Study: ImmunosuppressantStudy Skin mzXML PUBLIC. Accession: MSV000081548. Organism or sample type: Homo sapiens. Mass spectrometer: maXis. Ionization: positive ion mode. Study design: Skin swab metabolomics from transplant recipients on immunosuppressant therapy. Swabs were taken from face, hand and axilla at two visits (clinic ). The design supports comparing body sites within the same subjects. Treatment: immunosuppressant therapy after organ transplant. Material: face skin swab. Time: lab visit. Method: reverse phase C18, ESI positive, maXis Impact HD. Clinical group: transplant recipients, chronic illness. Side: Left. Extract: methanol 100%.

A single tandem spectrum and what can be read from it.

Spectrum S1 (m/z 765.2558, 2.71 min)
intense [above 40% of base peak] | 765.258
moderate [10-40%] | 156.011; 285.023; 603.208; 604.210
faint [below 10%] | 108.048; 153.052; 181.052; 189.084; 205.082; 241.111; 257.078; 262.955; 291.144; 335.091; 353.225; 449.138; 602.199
[M+Na]+ of C34H46O18; a weak lead is Eleutheroside E, COc1cc(C2OCC3C(c4cc(OC)c(OC5OC(CO)C(O)C(O)C5O)c(OC)c4)OCC23)cc(OC)c1OC1OC(CO)C(O)C(O)C1O or something close to it. (p = 0.56).
Peak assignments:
153.052 C6H10NaO3+
257.078 C13H14NaO4+
291.144 C13H23O7+
602.199 C28H35NaO13+•
604.210 C28H37NaO13+•
765.258 precursor
